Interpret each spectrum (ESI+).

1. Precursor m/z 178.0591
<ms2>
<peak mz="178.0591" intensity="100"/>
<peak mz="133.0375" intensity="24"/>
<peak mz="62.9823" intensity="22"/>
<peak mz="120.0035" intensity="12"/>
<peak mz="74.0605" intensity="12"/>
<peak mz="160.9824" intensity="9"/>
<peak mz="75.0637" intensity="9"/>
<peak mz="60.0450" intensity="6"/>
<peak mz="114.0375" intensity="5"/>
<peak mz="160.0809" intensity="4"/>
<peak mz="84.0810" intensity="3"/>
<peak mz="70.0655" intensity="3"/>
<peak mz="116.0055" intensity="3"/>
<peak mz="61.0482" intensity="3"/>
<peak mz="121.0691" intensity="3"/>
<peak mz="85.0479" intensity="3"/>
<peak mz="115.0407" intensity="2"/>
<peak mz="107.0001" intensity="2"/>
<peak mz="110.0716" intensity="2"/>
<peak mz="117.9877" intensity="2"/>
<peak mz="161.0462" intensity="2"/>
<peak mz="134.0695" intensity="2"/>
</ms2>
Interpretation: The ion is C6H9N3NaO2+. Another ion of the same compound would help confirm this. Retention time: 0.6 min.

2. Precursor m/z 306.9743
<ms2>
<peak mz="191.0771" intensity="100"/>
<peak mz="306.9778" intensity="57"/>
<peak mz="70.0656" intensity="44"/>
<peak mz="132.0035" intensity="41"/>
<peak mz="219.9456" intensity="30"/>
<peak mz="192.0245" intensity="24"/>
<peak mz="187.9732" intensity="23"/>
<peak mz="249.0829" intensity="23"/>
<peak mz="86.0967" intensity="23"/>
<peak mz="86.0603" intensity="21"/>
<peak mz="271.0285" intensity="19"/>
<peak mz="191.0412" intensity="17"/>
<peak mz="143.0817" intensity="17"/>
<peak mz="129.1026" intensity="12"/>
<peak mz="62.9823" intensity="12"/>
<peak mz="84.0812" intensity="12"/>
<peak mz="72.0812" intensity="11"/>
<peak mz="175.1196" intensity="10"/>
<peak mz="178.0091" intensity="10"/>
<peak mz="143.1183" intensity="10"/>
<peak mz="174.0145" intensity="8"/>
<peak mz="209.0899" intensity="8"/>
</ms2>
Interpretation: By mass alone: 86.0967 C5H12N+, 86.0603 C4H8NO+, 84.0812 C5H10N+, 72.0812 C4H10N+, 70.0656 C4H8N+. No formula scored well. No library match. Retention time: 0.6 min.

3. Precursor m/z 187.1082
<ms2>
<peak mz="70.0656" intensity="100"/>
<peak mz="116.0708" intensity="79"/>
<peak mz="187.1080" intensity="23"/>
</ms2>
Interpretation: [M+H]+ of C8H14N2O3; a weak lead is Alanyl-proline, CC(N)C(=O)N1CCCC1C(=O)O or something close to it. Likely class: Carboxylic acids and derivatives. Retention time: 0.7 min.
Annotated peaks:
- 187.1080: C8H15N2O3+ precursor
- 116.0708: C5H10NO2+
- 70.0656: C4H8N+
Possible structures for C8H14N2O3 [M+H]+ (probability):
- Alanyl-proline, CC(N)C(=O)N1CCCC1C(=O)O: 60%
- 1-[2-(methylamino)acetyl]pyrrolidine-2-carboxylic acid, CNCC(=O)N1CCCC1C(=O)O: 3%
- not listed: 37%

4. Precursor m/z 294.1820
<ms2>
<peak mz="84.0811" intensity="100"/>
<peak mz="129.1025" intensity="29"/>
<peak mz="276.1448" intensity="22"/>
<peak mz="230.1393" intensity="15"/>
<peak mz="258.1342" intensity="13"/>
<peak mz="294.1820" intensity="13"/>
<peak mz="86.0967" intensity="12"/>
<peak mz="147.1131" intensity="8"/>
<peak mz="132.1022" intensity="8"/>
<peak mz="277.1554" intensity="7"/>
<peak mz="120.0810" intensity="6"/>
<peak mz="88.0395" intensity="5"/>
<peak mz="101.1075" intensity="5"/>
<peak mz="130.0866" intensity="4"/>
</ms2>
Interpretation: [M+H]+ of C15H23N3O3; a weak lead is Lysylphenylalanine, NCCCCC(N)C(=O)NC(Cc1ccccc1)C(=O)O or something close to it. Retention time: 0.8 min.
Annotated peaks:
- 294.1820: C15H24N3O3+ precursor
- 277.1554: C15H21N2O3+
- 147.1131: C6H15N2O2+
- 132.1022: C6H14NO2+
- 130.0866: C6H12NO2+
- 129.1025: C6H13N2O+
- 120.0810: C8H10N+
- 101.1075: C5H13N2+
- 88.0395: C3H6NO2+
- 86.0967: C5H12N+
- 84.0811: C5H10N+
Possible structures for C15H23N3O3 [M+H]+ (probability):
- Lysylphenylalanine, NCCCCC(N)C(=O)NC(Cc1ccccc1)C(=O)O: 55%
- phenylalanyllysine, NCCCCC(NC(=O)C(N)Cc1ccccc1)C(=O)O: 6%
- not listed: 39%

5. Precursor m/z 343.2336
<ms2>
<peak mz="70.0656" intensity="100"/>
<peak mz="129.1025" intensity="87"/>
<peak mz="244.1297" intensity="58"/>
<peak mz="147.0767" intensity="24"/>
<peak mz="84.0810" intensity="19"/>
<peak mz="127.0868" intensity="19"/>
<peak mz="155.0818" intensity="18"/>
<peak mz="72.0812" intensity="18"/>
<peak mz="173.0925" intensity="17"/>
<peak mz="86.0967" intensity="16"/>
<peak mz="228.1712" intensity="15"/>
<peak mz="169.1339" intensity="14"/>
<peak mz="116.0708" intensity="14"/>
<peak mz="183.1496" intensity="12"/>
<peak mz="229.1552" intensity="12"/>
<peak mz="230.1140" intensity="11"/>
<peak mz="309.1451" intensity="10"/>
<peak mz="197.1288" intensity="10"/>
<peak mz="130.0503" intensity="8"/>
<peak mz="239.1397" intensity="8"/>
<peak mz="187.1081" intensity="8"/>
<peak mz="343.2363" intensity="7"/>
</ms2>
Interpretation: [M+H]+ of C16H30N4O4; a weak lead is Lys-Val-Pro, CC(C)C(NC(=O)C(N)CCCCN)C(=O)N1CCCC1C(=O)O or something close to it. Likely class: Carboxylic acids and derivatives. Retention time: 0.9 min.
Annotated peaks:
- 343.2363: C16H31N4O4+ precursor
- 244.1297: C10H18N3O4+
- 239.1397: C12H19N2O3+
- 230.1140: C9H16N3O4+
- 229.1552: C11H21N2O3+
- 228.1712: C11H22N3O2+
- 197.1288: C10H17N2O2+
- 187.1081: C8H15N2O3+
- 183.1496: C10H19N2O+
- 173.0925: C7H13N2O3+
- 169.1339: C9H17N2O+
- 155.0818: C7H11N2O2+
- 147.0767: C5H11N2O3+
- 130.0503: C5H8NO3+
- 129.1025: C6H13N2O+
- 127.0868: C6H11N2O+
- 116.0708: C5H10NO2+
- 86.0967: C5H12N+
- 84.0810: C5H10N+
- 72.0812: C4H10N+
- 70.0656: C4H8N+
Possible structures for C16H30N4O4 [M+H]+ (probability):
- Lys-Val-Pro, CC(C)C(NC(=O)C(N)CCCCN)C(=O)N1CCCC1C(=O)O: 66%
- not listed: 34%

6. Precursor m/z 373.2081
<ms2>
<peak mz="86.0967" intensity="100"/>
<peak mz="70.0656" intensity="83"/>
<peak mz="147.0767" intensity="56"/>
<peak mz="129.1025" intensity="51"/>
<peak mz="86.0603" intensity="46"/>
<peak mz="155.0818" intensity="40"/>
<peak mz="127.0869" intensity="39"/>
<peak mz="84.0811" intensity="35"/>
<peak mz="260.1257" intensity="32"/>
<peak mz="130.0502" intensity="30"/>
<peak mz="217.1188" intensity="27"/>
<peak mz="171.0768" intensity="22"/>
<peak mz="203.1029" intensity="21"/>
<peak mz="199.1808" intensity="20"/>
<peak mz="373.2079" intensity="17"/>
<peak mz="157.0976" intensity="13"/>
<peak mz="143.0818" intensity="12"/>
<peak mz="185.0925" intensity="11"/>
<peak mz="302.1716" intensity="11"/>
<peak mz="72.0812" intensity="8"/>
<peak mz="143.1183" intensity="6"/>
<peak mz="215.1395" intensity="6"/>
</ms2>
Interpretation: C16H29N4O6+; most likely C16H28N4O6 as [M+H]+. No structure assigned. Retention time: 1.1 min.
Annotated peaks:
- 373.2079: C16H29N4O6+ precursor
- 302.1716: C13H24N3O5+
- 217.1188: C9H17N2O4+
- 215.1395: C10H19N2O3+
- 203.1029: C8H15N2O4+
- 199.1808: C11H23N2O+
- 185.0925: C8H13N2O3+
- 171.0768: C7H11N2O3+
- 157.0976: C7H13N2O2+
- 155.0818: C7H11N2O2+
- 147.0767: C5H11N2O3+
- 143.1183: C7H15N2O+
- 143.0818: C6H11N2O2+
- 130.0502: C5H8NO3+
- 129.1025: C6H13N2O+
- 127.0869: C6H11N2O+
- 86.0967: C5H12N+
- 86.0603: C4H8NO+
- 84.0811: C5H10N+
- 72.0812: C4H10N+
- 70.0656: C4H8N+

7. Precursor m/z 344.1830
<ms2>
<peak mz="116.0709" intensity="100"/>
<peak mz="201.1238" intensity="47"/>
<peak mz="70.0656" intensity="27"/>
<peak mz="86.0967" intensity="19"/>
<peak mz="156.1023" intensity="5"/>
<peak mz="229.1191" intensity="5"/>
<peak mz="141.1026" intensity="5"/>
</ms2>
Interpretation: [M+H]+ of C15H25N3O6; a weak lead is Asp-Ile-Pro, CCC(C)C(NC(=O)C(N)CC(=O)O)C(=O)N1CCCC1C(=O)O or something close to it. Retention time: 1.7 min.
Annotated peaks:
- 229.1191: C10H17N2O4+
- 201.1238: C9H17N2O3+
- 156.1023: C8H14NO2+
- 141.1026: C7H13N2O+
- 116.0709: C5H10NO2+
- 86.0967: C5H12N+
- 70.0656: C4H8N+
Possible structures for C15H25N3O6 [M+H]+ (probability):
- Asp-Ile-Pro, CCC(C)C(NC(=O)C(N)CC(=O)O)C(=O)N1CCCC1C(=O)O: 58%
- Asp-Leu-Pro, CC(C)CC(NC(=O)C(N)CC(=O)O)C(=O)N1CCCC1C(=O)O: 5%
- not listed: 37%

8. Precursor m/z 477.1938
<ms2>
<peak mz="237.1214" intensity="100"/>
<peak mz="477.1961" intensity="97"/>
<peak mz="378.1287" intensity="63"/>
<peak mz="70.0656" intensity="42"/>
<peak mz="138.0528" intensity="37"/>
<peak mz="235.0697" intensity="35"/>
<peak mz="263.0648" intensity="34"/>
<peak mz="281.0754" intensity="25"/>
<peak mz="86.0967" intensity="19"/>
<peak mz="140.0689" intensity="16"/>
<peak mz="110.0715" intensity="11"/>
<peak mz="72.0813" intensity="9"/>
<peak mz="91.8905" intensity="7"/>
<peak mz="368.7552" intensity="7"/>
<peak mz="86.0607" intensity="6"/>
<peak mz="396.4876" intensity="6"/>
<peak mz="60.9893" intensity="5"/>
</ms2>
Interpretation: By mass alone: 110.0715 C5H8N3+, 86.0967 C5H12N+, 86.0607 C4H8NO+, 72.0813 C4H10N+, 70.0656 C4H8N+. No formula scored well. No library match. Retention time: 2.2 min.

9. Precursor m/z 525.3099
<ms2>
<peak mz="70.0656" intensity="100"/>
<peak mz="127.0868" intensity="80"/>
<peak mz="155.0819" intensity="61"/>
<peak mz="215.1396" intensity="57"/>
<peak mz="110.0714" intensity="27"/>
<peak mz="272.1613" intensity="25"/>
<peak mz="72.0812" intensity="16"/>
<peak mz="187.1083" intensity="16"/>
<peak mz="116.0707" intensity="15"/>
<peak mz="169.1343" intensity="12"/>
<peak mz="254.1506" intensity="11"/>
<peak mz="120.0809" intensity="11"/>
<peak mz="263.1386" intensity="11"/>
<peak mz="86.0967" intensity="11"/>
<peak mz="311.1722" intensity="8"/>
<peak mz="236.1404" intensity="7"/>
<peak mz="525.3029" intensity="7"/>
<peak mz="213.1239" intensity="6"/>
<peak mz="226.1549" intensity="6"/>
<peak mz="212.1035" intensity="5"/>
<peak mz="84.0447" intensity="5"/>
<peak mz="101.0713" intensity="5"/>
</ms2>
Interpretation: By mass alone: 169.1343 C9H17N2O+, 155.0819 C7H11N2O2+, 127.0868 C6H11N2O+, 120.0809 C8H10N+, 116.0707 C5H10NO2+, 110.0714 C5H8N3+, 86.0967 C5H12N+, 84.0447 C4H6NO+, 72.0812 C4H10N+, 70.0656 C4H8N+. No formula scored well. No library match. Retention time: 2.8 min.

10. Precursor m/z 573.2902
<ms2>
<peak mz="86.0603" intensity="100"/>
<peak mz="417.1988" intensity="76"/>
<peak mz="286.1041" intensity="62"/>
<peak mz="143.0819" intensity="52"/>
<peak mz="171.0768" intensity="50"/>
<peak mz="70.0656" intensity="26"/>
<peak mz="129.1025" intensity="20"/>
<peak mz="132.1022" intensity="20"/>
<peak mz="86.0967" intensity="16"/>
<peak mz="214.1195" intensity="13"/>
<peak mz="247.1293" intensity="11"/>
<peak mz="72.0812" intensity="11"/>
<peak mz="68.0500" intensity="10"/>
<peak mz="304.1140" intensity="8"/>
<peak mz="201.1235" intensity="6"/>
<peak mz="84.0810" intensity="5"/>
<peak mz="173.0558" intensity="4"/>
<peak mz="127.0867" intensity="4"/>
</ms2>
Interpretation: C24H41N6O10+; most likely C24H40N6O10 as [M+H]+. No structure assigned. Retention time: 3.1 min.
Annotated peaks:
- 417.1988: C17H29N4O8+
- 304.1140: C11H18N3O7+
- 286.1041: C11H16N3O6+
- 247.1293: C10H19N2O5+
- 214.1195: C9H16N3O3+
- 201.1235: C9H17N2O3+
- 173.0558: C6H9N2O4+
- 171.0768: C7H11N2O3+
- 143.0819: C6H11N2O2+
- 132.1022: C6H14NO2+
- 129.1025: C6H13N2O+
- 127.0867: C6H11N2O+
- 86.0967: C5H12N+
- 86.0603: C4H8NO+
- 84.0810: C5H10N+
- 72.0812: C4H10N+
- 70.0656: C4H8N+
- 68.0500: C4H6N+

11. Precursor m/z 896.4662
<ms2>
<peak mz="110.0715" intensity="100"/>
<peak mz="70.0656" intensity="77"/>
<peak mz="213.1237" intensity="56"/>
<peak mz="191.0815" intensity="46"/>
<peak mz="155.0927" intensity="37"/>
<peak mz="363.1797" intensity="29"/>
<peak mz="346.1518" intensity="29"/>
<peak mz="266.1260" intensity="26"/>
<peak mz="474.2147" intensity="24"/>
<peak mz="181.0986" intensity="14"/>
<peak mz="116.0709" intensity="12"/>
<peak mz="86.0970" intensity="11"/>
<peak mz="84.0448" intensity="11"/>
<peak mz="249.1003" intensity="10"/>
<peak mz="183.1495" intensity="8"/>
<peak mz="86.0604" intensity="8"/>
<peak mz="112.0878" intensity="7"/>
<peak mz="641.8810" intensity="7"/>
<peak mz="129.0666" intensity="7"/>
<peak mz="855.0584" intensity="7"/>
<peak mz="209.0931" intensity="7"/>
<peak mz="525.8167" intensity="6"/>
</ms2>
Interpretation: By mass alone: 155.0927 C6H11N4O+, 129.0666 C5H9N2O2+, 116.0709 C5H10NO2+, 110.0715 C5H8N3+, 86.0970 C5H12N+, 86.0604 C4H8NO+, 84.0448 C4H6NO+, 70.0656 C4H8N+. No formula scored well. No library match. Retention time: 3.9 min.

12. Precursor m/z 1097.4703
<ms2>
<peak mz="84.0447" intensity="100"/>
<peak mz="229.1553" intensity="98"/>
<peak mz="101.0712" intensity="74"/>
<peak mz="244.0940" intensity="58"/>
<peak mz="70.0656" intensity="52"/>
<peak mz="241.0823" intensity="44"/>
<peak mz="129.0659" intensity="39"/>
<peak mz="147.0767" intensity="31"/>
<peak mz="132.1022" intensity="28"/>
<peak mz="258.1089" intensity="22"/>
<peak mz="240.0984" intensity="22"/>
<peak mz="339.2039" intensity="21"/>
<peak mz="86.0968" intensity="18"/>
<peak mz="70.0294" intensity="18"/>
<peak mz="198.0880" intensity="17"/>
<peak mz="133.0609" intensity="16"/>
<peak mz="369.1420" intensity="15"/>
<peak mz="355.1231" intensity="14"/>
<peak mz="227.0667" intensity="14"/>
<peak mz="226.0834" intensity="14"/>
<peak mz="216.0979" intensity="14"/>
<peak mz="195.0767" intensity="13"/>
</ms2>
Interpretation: By mass alone: 147.0767 C5H11N2O3+, 132.1022 C6H14NO2+, 129.0659 C5H9N2O2+, 101.0712 C4H9N2O+, 86.0968 C5H12N+, 84.0447 C4H6NO+, 70.0656 C4H8N+, 70.0294 C3H4NO+. No formula scored well. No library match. Retention time: 4.2 min.

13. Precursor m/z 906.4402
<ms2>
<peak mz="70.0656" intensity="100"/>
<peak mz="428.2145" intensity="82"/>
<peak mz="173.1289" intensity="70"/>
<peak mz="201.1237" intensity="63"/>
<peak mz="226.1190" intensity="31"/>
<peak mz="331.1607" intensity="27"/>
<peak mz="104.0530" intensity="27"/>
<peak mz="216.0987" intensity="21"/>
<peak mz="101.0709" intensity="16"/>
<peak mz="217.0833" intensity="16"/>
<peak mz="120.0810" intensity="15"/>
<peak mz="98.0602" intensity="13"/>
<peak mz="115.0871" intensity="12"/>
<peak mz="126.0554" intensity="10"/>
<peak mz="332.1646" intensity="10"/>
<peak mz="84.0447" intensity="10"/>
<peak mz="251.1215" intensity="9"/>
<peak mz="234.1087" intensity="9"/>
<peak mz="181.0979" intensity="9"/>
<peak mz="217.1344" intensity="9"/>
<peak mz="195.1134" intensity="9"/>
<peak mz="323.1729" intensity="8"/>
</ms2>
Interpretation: C41H64N9O12S+; most likely C41H63N9O12S as [M+H]+. No structure assigned. Retention time: 4.5 min.
Annotated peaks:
- 331.1607: C12H27O10+
- 234.1087: C8H16N3O5+
- 217.1344: C13H17N2O+
- 201.1237: C9H17N2O3+
- 173.1289: C8H17N2O2+
- 126.0554: C6H8NO2+
- 120.0810: C8H10N+
- 115.0871: C5H11N2O+
- 104.0530: C4H10NS+
- 101.0709: C4H9N2O+
- 98.0602: C5H8NO+
- 84.0447: C4H6NO+
- 70.0656: C4H8N+
Possible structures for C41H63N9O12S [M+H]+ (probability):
- CSCCC(NC(=O)C(NC(=O)C(N)C(C)O)C(C)C)C(=O)NC(Cc1ccccc1)C(=O)N1CCCC1C(=O)N1CCCC1C(=O)NC(CCC(N)=O)C(=O)NC(CO)C(=O)O (in silico): 17%
- not listed: 83%

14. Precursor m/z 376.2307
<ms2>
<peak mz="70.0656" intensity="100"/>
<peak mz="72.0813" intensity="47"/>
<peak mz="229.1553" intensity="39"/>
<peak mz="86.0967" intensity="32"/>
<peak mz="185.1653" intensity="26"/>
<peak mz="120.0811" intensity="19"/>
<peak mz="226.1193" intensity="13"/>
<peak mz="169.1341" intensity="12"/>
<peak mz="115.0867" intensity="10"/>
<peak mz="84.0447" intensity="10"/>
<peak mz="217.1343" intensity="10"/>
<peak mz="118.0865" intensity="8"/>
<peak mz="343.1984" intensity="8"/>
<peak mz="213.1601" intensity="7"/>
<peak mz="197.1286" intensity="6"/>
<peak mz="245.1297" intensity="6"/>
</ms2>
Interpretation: By mass alone: 169.1341 C9H17N2O+, 120.0811 C8H10N+, 118.0865 C5H12NO2+, 115.0867 C5H11N2O+, 86.0967 C5H12N+, 84.0447 C4H6NO+, 72.0813 C4H10N+, 70.0656 C4H8N+. No formula scored well. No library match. Retention time: 5.2 min.

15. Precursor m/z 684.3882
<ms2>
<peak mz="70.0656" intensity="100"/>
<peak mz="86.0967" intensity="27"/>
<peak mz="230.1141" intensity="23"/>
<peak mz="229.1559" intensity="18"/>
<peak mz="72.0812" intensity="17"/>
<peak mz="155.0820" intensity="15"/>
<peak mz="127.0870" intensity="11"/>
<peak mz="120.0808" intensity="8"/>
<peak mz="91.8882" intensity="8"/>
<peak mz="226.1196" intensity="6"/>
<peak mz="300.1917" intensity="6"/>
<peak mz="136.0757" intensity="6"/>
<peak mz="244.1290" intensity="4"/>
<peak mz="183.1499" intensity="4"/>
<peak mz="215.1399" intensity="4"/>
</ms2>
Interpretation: By mass alone: 155.0820 C7H11N2O2+, 136.0757 C8H10NO+, 127.0870 C6H11N2O+, 120.0808 C8H10N+, 86.0967 C5H12N+, 72.0812 C4H10N+, 70.0656 C4H8N+. No formula scored well. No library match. Retention time: 5.3 min.

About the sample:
Sample origin: Bacteroides thetaiotaomicron
MS platform: Q Exactive
Study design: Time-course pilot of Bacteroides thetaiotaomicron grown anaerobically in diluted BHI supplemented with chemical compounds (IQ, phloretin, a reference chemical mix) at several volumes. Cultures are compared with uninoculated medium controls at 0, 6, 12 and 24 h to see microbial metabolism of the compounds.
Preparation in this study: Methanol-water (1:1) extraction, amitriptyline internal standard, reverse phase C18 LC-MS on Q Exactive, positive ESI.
Setting: anaerobic
Medium: diluted BHI
Method: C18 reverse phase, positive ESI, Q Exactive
Strain: VPI-5482
Treatment: phloretin
Material: culture supernatant
Extract: methanol-water (1:1)
Dose: 100 uL
Time: 24 h
Title: Bacteroides thetaiotaomicron
Accession: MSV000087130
